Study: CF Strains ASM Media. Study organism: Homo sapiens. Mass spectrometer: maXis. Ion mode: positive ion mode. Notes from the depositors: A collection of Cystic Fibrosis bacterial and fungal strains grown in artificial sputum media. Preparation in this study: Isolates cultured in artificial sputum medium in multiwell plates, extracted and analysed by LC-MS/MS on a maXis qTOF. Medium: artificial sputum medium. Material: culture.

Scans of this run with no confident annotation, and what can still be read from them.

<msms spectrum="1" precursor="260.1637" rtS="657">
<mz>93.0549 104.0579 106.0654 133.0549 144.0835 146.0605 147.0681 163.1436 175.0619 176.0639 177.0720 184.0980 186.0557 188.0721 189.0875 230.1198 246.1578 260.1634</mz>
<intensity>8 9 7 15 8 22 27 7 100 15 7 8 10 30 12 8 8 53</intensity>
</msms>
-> Tentatively 2-heptyl-3-hydroxy-4(1H)-Quinolone, CCCCCCCc1nc2ccccc2c(O)c1O or a related isomer (C16H21NO2, [M+H]+).
Structure candidates for C16H21NO2 [M+H]+, most likely first: 2-heptyl-3-hydroxy-4(1H)-Quinolone, CCCCCCCc1nc2ccccc2c(O)c1O (0.43); something else (0.57)
Peaks: 260.1634 C16H22NO2+ precursor; 188.0721 C11H10NO2+ loss of C5H12; 146.0605 C9H8NO+; 106.0654 C7H8N+

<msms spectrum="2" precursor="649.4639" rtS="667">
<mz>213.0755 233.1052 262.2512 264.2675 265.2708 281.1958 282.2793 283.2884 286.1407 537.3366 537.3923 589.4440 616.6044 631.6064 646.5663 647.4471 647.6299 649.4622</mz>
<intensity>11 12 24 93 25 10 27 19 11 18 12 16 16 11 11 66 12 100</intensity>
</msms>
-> Neutral losses: C2H4O2 to 589.4440.

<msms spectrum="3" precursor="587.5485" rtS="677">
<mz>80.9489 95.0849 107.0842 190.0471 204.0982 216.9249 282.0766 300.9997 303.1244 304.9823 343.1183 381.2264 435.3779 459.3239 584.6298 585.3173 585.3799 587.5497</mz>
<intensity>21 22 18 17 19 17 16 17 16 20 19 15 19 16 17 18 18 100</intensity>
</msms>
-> Ion formula probably C36H72N2NaO2+. Another ion of the same compound would help confirm this. Much of the strong signal is not assigned to this ion.

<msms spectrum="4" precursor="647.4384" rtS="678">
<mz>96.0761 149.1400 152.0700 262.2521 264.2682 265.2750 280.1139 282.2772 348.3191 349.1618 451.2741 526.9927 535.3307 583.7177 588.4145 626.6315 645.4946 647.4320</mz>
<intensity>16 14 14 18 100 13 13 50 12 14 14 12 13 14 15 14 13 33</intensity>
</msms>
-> By mass alone: 149.1400 C5H17N4O+.

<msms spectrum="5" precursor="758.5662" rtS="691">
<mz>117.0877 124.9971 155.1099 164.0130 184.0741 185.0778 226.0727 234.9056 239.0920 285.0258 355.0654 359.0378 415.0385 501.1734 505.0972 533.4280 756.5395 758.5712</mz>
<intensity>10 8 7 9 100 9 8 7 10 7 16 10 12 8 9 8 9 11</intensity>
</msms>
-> Likely the lipid PC 34:2 (C42H80NO8P, [M+H]+).
Peaks: 758.5712 C42H81NO8P+ precursor; 239.0920 C12H15O5+; 226.0727 C10H12NO5+; 184.0741 C5H15NO4P+

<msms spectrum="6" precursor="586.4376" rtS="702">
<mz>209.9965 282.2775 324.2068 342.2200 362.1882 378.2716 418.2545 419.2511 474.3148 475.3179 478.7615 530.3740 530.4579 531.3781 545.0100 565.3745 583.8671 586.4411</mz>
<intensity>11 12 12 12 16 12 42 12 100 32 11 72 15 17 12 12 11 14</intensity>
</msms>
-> Ion formula probably C38H56N3O2+.
Peaks: 586.4411 C38H56N3O2+ precursor; 530.3740 C34H48N3O2+ loss of C4H8; 474.3148 C30H40N3O2+; 362.1882 C22H24N3O2+; 324.2068 C20H26N3O+; 282.2775 C18H36NO+

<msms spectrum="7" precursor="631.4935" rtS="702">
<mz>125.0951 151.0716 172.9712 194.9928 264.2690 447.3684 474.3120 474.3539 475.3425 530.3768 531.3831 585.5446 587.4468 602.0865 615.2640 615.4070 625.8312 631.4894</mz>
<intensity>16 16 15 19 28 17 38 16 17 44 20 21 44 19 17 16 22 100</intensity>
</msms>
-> Ion formula probably C37H68NaO6+. This scan alone may not settle the call. Much of the strong signal is not assigned to this ion.

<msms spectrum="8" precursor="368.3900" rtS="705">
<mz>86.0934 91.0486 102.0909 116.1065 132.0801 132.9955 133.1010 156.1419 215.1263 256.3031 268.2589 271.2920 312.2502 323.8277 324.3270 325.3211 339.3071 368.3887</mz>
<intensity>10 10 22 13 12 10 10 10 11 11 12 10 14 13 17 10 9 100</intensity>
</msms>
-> Ion formula probably C24H50NO+. This scan alone may not settle the call.

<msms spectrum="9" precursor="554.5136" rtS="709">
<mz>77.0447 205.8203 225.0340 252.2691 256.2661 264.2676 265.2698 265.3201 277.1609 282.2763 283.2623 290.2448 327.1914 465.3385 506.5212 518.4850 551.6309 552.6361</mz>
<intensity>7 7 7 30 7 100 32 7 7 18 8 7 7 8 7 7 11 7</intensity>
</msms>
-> Likely the lipid Cer 34:1;O3 (C34H67NO4, [M+H]+).
Peaks: 283.2623 C18H35O2+; 264.2676 C18H34N+; 252.2691 C17H34N+

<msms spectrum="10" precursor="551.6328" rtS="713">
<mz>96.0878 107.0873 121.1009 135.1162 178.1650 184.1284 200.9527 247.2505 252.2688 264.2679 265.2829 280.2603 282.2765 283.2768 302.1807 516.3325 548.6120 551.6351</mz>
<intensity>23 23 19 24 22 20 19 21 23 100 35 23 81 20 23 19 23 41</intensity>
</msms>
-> Ion formula probably C38H80N+. What was isolated is the M+1 isotope of that ion.

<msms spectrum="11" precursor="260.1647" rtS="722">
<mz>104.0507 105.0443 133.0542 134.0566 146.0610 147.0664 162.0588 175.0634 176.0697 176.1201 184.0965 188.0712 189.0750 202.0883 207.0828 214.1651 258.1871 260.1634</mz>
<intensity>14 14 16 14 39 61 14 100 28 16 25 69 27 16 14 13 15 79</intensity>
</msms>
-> Likely 2-heptyl-3-hydroxy-4(1H)-Quinolone, CCCCCCCc1nc2ccccc2c(O)c1O or a close isomer (C16H21NO2, [M+H]+).

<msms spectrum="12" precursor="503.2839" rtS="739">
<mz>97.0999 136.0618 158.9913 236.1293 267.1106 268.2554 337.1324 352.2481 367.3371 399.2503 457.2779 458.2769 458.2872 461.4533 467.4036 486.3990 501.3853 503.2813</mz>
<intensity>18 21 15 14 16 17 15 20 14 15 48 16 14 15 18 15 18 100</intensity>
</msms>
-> Neutral losses: CH2O2 to 457.2779. By mass alone: 97.0999 C7H13+.

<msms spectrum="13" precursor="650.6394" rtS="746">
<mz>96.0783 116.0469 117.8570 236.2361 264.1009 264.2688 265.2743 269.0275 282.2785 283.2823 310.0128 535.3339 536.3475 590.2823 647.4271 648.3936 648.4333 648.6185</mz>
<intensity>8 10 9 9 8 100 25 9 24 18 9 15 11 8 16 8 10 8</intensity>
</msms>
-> A weak lead: Cer 42:1;O2, C42H83NO3, [M+H]+. This scan alone may not settle the call.
Peaks: 282.2785 C18H36NO+; 264.2688 C18H34N+; 236.2361 C16H30N+

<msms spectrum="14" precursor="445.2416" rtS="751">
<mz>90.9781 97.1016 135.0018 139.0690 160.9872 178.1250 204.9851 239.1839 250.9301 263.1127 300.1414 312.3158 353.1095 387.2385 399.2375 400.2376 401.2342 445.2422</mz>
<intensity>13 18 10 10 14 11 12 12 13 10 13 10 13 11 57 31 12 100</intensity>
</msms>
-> Neutral losses: CH2O2 to 399.2375. By mass alone: 97.1016 C7H13+.

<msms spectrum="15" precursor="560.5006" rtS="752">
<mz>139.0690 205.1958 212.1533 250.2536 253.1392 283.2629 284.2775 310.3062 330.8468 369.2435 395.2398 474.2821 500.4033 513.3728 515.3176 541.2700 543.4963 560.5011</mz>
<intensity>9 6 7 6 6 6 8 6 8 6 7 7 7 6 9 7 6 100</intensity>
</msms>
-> The ion is C34H67NNaO3+. Another ion of the same compound would help confirm this.

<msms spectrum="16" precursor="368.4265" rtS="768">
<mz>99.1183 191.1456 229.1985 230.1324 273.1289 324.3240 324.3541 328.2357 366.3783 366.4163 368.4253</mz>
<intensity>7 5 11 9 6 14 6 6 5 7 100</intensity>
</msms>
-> Ion formula probably C25H54N+. This scan alone may not settle the call.

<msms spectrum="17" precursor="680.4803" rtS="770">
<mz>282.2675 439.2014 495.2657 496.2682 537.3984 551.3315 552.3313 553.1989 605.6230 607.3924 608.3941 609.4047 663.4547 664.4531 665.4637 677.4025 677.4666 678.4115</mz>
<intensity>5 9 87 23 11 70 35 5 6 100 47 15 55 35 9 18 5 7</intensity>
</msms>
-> Ion formula probably C42H67NO4P+.
Peaks: 664.4531 C41H63NO4P+ loss of CH4; 663.4547 C42H64O4P+ loss of NH3; 609.4047 C38H58O4P+ loss of C4H9N; 607.3924 C38H56O4P+ loss of C4H11N; 551.3315 C34H48O4P+; 495.2657 C30H40O4P+; 439.2014 C26H32O4P+

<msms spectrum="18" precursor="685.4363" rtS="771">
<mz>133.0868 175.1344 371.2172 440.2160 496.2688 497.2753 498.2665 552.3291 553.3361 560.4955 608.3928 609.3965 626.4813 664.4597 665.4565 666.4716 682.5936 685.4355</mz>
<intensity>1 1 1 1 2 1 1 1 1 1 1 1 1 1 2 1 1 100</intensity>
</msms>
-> Ion formula probably C42H63NaO4P+. Another ion of the same compound would help confirm this.

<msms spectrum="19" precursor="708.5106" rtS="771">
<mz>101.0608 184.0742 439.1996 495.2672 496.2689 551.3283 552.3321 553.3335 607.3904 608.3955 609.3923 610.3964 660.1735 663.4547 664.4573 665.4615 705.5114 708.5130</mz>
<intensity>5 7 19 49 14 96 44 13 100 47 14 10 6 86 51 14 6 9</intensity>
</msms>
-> Neutral losses: C2H7N to 663.4547. By mass alone: 101.0608 C5H9O2+.

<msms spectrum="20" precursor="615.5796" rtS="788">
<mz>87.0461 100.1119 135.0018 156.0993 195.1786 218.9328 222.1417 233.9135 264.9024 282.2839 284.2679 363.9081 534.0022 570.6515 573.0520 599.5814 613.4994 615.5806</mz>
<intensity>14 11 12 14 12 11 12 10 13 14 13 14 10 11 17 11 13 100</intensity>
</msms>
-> Ion formula probably C38H76N2NaO2+. Another ion of the same compound would help confirm this.
